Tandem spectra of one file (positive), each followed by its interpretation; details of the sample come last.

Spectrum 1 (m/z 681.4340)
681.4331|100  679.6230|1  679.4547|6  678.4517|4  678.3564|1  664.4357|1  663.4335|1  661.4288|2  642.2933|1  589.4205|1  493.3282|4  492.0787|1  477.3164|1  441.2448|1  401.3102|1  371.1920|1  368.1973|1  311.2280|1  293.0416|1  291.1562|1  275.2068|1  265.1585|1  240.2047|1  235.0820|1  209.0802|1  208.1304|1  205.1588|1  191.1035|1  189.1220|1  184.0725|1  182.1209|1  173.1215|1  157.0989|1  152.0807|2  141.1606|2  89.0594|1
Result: Neutral losses: HF to 661.4288. Low-mass fragments fit 89.0594 C4H9O2+. Possible markers: 89.0594 (polyethylene glycol unit). RT 6.5 min.

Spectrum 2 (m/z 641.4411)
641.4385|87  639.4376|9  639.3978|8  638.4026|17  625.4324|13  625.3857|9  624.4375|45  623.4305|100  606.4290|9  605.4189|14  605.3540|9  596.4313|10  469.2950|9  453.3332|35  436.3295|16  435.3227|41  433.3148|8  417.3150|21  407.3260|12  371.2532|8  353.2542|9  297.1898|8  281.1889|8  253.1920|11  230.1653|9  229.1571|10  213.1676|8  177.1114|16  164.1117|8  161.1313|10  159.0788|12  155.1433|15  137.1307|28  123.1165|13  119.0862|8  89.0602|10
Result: Best ion formula, uncertain: C39H61O7+. (p = 0.76). RT 6.5 min.
Peak formulas, by exact mass: 119.0862: C9H11+ | 123.1165: C9H15+ | 155.1433: C10H19O+ | 161.1313: C12H17+ | 281.1889: C20H25O+ | 297.1898: C13H29O7+ | 353.2542: C17H37O7+ | 417.3150: C30H41O+ | 433.3148: C23H45O7+ | 469.2950: C29H41O5+ (loss of C10H20O2) | 605.4189: C39H57O5+ (loss of 2 H2O) | 623.4305: C39H59O6+ (loss of H2O) | 624.4375: C39H60O6+• | 641.4385: precursor

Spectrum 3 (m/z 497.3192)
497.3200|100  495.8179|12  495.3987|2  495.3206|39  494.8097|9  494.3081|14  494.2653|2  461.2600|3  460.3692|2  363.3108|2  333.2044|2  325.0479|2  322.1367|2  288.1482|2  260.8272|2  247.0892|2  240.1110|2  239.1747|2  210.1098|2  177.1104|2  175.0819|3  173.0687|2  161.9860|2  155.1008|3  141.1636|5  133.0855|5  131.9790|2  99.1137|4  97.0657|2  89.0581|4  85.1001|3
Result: Low-mass fragments fit 141.1636 C10H21+, 133.0855 C6H13O3+. RT 6.5 min.

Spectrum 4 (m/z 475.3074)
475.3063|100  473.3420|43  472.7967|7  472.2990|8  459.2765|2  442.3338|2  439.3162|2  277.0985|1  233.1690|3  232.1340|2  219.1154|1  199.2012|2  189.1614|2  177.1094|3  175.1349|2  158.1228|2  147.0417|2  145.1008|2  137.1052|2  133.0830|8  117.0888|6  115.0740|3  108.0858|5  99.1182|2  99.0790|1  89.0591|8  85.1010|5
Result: Low-mass fragments fit 145.1008 C11H13+, 89.0591 C4H9O2+, 85.1010 C6H13+. Possible markers: 89.0591 (polyethylene glycol unit). RT 6.5 min.

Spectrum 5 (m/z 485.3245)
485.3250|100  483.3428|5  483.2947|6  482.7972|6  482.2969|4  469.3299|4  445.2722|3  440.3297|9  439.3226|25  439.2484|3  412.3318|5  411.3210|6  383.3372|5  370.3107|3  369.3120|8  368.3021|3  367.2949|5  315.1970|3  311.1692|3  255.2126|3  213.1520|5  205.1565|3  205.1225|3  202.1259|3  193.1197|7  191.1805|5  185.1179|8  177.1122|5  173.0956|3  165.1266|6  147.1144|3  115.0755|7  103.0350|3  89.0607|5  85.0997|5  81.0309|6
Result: Composition C30H45O5+; not identified further. This scan alone may not settle the call. RT 6.6 min.

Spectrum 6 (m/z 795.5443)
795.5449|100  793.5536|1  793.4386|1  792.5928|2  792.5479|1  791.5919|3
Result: Best ion formula, uncertain: C39H80NaO14+. Another ion of the same compound would help confirm this. RT 6.6 min.

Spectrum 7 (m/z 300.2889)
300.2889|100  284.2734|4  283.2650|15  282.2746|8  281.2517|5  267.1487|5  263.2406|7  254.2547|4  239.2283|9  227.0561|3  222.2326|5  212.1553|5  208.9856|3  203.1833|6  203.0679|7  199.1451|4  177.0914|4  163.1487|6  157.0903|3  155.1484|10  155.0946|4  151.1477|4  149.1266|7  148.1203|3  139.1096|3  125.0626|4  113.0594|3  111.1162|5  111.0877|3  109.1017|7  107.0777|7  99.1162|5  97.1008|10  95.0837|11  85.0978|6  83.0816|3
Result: Composition C18H38NO2+; not identified further. RT 6.6 min.

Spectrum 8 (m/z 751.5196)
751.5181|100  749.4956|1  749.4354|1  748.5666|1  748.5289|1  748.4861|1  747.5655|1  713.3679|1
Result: Best ion formula, uncertain: C37H76NaO13+. Another ion of the same compound would help confirm this. RT 6.6 min.

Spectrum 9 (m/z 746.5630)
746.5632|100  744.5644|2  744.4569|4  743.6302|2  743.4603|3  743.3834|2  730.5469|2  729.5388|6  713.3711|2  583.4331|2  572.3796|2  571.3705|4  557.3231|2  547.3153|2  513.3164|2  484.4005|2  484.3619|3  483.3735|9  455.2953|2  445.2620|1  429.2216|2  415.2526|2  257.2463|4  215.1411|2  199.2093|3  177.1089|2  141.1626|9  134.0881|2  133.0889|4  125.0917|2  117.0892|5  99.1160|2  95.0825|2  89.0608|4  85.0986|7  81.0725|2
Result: Best ion formula, uncertain: C37H80NO13+. This scan alone may not settle the call. RT 6.6 min.

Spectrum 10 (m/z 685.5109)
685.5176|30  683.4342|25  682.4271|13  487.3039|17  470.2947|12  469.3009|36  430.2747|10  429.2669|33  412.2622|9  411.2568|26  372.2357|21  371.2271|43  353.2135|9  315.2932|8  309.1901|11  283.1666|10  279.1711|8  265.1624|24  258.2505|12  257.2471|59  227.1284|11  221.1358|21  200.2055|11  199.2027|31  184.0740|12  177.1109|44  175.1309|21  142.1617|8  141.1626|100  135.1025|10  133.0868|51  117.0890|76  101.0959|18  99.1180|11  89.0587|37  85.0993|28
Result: Best ion formula, uncertain: C35H73O12+. This scan alone may not settle the call. (p = 0.73). RT 6.6 min.
Peak formulas, by exact mass: 89.0587: C4H9O2+ | 101.0959: C6H13O+ | 141.1626: C10H21+ | 177.1109: C8H17O4+ | 227.1284: C12H19O4+ | 257.2471: C16H33O2+ | 309.1901: C14H29O7+ | 371.2271: C16H35O9+ | 411.2568: C19H39O9+ | 429.2669: C19H41O10+ | 469.3009: C22H45O10+
Possible structures for C35H72O12 [M+H]+ (probability): CCCCCCCCCCCCCOCCOCCOCCOCCOCCOCCOCCOCCOCCOCCOCCO: 0.24 | other: 0.76

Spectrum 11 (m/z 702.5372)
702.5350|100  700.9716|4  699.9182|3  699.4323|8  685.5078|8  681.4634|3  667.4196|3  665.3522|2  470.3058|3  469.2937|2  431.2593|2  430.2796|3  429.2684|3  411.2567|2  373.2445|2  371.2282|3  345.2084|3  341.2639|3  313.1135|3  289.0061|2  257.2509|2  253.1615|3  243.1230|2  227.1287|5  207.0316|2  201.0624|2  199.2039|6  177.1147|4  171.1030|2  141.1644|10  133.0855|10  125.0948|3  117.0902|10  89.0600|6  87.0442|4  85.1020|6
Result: Best ion formula, uncertain: C35H76NO12+. RT 6.6 min.

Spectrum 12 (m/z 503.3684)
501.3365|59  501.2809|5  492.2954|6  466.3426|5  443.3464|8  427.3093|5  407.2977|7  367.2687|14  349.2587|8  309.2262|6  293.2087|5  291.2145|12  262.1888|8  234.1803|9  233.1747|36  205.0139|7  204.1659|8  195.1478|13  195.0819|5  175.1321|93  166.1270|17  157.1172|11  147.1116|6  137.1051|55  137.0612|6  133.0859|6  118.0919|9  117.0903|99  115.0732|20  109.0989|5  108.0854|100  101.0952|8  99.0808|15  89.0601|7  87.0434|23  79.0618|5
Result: Low-mass fragments fit 133.0859 C6H13O3+, 99.0808 C6H11O+, 89.0601 C4H9O2+, 87.0434 C4H7O2+. RT 6.6 min.

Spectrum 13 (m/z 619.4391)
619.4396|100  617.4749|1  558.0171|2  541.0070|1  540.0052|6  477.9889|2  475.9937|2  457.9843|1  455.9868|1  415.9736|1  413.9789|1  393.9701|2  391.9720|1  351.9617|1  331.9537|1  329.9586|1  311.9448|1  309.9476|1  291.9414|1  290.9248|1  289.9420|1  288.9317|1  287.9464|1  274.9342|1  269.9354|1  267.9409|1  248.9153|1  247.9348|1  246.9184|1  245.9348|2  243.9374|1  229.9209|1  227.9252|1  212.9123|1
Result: Composition C31H64NaO10+; not identified further. Another ion of the same compound would help confirm this. RT 6.6 min.

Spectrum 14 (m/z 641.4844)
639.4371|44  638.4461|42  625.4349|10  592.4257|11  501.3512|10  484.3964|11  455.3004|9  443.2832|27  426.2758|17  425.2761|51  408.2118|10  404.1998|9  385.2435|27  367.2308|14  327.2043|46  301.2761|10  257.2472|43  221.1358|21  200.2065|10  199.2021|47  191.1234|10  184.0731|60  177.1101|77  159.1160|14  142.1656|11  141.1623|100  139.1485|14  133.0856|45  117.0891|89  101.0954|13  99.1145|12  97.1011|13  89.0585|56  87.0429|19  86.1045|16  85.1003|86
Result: Low-mass fragments fit 159.1160 C12H15+, 139.1485 C10H19+, 133.0856 C6H13O3+, 97.1011 C7H13+, 85.1003 C6H13+. Possible markers: 133.0856 (polyethylene glycol unit). RT 6.6 min.

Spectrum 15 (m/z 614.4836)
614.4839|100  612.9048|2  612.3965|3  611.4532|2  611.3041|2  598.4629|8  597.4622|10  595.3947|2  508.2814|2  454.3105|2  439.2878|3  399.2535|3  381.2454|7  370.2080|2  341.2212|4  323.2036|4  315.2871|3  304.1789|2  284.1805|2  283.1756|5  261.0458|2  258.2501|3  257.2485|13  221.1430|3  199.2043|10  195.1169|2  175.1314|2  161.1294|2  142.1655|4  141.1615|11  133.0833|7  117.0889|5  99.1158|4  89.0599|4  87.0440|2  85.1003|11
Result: Best ion formula, uncertain: C31H68NO10+. This scan alone may not settle the call. RT 6.6 min.

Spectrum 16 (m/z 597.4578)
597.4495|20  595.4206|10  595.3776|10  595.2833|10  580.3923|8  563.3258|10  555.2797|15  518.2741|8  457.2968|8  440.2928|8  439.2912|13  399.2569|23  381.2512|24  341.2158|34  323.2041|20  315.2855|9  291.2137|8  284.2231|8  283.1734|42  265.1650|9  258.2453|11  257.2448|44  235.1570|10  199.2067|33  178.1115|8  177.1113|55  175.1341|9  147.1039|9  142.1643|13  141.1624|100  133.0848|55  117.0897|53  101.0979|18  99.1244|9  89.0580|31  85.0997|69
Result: Composition C31H65O10+; not identified further. This scan alone may not settle the call. RT 6.7 min.
